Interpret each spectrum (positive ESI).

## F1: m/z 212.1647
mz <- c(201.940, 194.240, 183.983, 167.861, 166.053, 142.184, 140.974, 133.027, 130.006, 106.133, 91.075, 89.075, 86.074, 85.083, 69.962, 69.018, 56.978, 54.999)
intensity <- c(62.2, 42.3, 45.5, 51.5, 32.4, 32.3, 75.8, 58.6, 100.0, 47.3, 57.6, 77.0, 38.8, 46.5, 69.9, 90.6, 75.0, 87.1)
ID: Best ion formula, uncertain: C12H22NO2+. Eluted at 59.6 min.

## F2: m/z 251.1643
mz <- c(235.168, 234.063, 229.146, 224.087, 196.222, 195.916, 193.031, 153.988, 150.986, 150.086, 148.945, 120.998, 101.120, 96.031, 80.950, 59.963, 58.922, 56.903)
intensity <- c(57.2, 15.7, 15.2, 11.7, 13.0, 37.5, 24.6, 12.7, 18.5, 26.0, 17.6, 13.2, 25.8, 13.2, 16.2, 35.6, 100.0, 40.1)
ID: Best ion formula, uncertain: C15H23O3+. Much of the strong signal is not assigned to this ion. Eluted at 59.6 min.

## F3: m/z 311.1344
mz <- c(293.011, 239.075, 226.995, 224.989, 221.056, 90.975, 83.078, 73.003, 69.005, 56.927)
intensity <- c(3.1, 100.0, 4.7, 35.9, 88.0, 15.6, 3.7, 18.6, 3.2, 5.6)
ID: Reads as siloxane background ion. A better scan would help confirm this. Eluted at 59.6 min.

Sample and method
Sample origin: Homo sapiens
Acquired on: Orbitrap Eclipse
Method: MS/MS in quadrupole linear ion trap
Material: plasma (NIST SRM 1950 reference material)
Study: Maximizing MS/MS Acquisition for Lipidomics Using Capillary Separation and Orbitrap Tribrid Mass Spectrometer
Tags: lipidomics, nanoLC, tribrid instrument
Accession: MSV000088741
